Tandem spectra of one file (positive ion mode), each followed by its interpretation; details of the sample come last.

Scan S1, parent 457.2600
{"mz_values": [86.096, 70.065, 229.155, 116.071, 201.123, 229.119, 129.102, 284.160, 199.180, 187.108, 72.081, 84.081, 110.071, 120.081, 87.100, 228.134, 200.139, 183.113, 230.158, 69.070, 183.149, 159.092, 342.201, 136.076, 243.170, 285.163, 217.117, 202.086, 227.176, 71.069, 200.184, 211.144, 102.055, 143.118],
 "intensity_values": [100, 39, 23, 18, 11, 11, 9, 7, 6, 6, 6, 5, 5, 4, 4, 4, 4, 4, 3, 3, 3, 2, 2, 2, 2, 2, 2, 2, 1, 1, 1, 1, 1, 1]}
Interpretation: Fragments with one fitting formula: 129.102 C6H13N2O+, 116.071 C5H10NO2+, 110.071 C5H8N3+, 86.096 C5H12N+, 84.081 C5H10N+, 72.081 C4H10N+, 70.065 C4H8N+. Possible markers: 86.096 (leucine or isoleucine immonium), 70.065 (proline immonium). No formula scored well. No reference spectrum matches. It comes off at 2.1 min.

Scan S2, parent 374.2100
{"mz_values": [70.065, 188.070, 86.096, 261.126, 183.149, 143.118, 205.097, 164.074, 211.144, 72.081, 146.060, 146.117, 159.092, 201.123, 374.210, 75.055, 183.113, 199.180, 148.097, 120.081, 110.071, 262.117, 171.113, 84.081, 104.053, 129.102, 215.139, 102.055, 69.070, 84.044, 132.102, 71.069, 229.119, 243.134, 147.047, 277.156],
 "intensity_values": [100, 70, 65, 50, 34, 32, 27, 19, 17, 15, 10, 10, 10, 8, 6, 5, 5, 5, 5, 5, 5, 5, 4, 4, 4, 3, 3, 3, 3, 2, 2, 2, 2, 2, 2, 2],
 "annotation": ["C4H8N+", "C11H10NO2+", "C5H12N+", "C11H21N2O3S+", "C10H19N2O+", "C7H15N2O+", "C11H13N2O2+", "C6H14NO2S+", "C11H19N2O2+", "C4H10N+", "C9H8NO+", "C7H16NO2+", "C10H11N2+", "C9H17N2O3+", "C17H32N3O4S+ (precursor)", "C2H7N2O+", "C9H15N2O2+", "C11H23N2O+", "C6H14NO3+", "C8H10N+", "C5H8N3+", "", "C8H15N2O2+", "", "", "", "", "", "", "", "", "", "", "", "", ""]}
Interpretation: Ion C17H32N3O4S+, likely [M+H]+ of C17H31N3O4S; structure open. It comes off at 2.1 min.

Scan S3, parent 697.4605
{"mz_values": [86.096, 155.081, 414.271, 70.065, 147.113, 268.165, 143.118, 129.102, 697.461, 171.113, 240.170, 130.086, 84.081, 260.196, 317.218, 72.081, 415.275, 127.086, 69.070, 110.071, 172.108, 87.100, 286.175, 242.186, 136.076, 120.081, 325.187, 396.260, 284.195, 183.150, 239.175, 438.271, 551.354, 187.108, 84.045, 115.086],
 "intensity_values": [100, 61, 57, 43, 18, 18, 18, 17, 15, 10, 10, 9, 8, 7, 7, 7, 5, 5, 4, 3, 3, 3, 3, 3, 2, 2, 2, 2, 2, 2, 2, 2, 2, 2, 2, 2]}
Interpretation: Fragments with one fitting formula: 171.113 C8H15N2O2+, 155.081 C7H11N2O2+, 147.113 C6H15N2O2+, 143.118 C7H15N2O+, 130.086 C6H12NO2+, 129.102 C6H13N2O+, 86.096 C5H12N+, 84.081 C5H10N+, 72.081 C4H10N+, 70.065 C4H8N+. Possible markers: 86.096 (leucine or isoleucine immonium), 70.065 (proline immonium). No formula scored well. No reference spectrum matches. It comes off at 2.1 min.

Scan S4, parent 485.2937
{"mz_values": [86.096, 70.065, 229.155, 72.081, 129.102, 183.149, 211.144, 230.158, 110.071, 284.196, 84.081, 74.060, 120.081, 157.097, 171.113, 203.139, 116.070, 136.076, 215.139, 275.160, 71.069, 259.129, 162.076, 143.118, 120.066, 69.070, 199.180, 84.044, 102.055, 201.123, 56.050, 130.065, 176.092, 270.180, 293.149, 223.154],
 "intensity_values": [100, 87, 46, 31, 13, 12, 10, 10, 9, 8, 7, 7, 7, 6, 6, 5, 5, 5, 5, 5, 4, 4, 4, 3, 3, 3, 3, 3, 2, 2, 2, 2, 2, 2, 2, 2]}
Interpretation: Fragments with one fitting formula: 171.113 C8H15N2O2+, 157.097 C7H13N2O2+, 129.102 C6H13N2O+, 120.081 C8H10N+, 116.070 C5H10NO2+, 110.071 C5H8N3+, 86.096 C5H12N+, 84.081 C5H10N+, 74.060 C3H8NO+, 72.081 C4H10N+, 70.065 C4H8N+. Possible markers: 86.096 (leucine or isoleucine immonium), 70.065 (proline immonium). No formula scored well. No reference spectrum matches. It comes off at 2.2 min.

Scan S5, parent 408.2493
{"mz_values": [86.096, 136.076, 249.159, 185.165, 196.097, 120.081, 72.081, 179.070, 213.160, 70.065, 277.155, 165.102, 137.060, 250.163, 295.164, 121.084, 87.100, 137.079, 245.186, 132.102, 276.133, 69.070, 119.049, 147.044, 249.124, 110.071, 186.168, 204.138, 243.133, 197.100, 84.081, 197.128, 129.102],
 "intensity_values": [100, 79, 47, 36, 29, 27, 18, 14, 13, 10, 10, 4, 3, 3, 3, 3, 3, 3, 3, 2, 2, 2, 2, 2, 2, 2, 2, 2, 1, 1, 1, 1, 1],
 "annotation": ["C5H12N+", "C8H10NO+", "C14H21N2O2+", "C10H21N2O+", "C10H14NO3+", "C8H10N+", "C4H10N+", "C10H11O3+", "C11H21N2O2+", "C4H8N+", "C15H21N2O3+", "", "", "", "", "", "", "", "", "", "", "", "", "", "", "", "", "", "", "", "", "", ""]}
Interpretation: Tentatively Tyr-Leu-Ile, CCC(C)C(NC(=O)C(CC(C)C)NC(=O)C(N)Cc1ccc(O)cc1)C(=O)O or a related isomer (C21H33N3O5, [M+H]+). It comes off at 2.2 min.

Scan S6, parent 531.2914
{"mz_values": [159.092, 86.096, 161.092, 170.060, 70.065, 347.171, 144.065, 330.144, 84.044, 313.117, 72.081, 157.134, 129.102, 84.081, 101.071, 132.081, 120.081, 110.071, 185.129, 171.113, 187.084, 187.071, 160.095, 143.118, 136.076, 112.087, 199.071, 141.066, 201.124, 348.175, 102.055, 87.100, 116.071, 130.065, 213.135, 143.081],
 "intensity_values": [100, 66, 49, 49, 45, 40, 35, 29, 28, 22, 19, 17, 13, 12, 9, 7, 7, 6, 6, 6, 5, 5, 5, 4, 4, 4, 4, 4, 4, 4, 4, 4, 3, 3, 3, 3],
 "annotation": ["C10H11N2+", "C5H12N+", "C6H13N2O3+", "C11H8NO+", "C4H8N+", "C17H23N4O4+", "C6H10NO3+", "C17H20N3O4+", "C4H6NO+", "C17H17N2O4+", "C4H10N+", "C8H17N2O+", "C6H13N2O+", "C5H10N+", "C4H9N2O+", "C9H10N+", "C8H10N+", "C5H8N3+", "C9H17N2O2+", "C8H15N2O2+", "", "C7H11N2O4+", "", "C7H15N2O+", "C8H10NO+", "C5H10N3+", "C8H11N2O4+", "", "", "", "", "", "", "", "", ""]}
Interpretation: Best ion formula, uncertain: C26H39N6O6+. It comes off at 2.2 min.

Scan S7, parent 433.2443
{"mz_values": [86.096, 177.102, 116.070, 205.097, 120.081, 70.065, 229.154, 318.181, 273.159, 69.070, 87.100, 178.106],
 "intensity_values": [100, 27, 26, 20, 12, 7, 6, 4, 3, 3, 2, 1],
 "annotation": ["C5H12N+", "C10H13N2O+", "C5H10NO2+", "C11H13N2O2+", "C8H10N+", "C4H8N+", "C11H21N2O3+", "C17H24N3O3+", "", "", "", ""]}
Interpretation: Ion C22H33N4O5+, likely [M+H]+ of C22H32N4O5; structure open. This scan alone may not settle the call. It comes off at 2.2 min.
Possible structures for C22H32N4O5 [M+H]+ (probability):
- CCC(C)C(NC(=O)CN)C(=O)N1CCCC1C(=O)NC(Cc1ccccc1)C(=O)O (in silico) 0.07
- CCC(C)C(N)C(=O)NCC(=O)N1CCCC1C(=O)NC(Cc1ccccc1)C(=O)O (in silico) 0.03
- something else 0.90

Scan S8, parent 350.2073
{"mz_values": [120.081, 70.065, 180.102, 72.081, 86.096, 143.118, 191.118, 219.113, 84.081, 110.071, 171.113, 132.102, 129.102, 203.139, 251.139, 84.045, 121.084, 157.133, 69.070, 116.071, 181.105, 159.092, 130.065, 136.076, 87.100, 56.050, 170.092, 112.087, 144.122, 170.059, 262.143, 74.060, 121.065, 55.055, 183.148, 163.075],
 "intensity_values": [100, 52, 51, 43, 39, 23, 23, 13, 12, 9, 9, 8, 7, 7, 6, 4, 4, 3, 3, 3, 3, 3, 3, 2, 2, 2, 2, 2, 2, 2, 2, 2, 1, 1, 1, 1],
 "annotation": ["C8H10N+", "C4H8N+", "C10H14NO2+", "C4H10N+", "C5H12N+", "C7H15N2O+", "C11H15N2O+", "C12H15N2O2+", "C5H10N+", "C5H8N3+", "C8H15N2O2+", "C6H14NO2+", "C6H13N2O+", "C9H19N2O3+", "C13H19N2O3+", "C4H6NO+", "", "", "", "", "", "", "", "", "", "", "", "", "", "", "", "", "", "", "", ""]}
Interpretation: Tentatively Leu-Ala-Phe, CC(C)CC(N)C(=O)NC(C)C(=O)NC(Cc1ccccc1)C(=O)O or a related isomer (C18H27N3O4, [M+H]+). It comes off at 2.2 min.

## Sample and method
Source given for the study: environmental samples
Acquired on: Q Exactive
Preparation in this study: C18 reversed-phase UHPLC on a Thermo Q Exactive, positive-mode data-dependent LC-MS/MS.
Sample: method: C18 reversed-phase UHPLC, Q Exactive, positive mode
Study: EMP 500 Metabolomics
Accession: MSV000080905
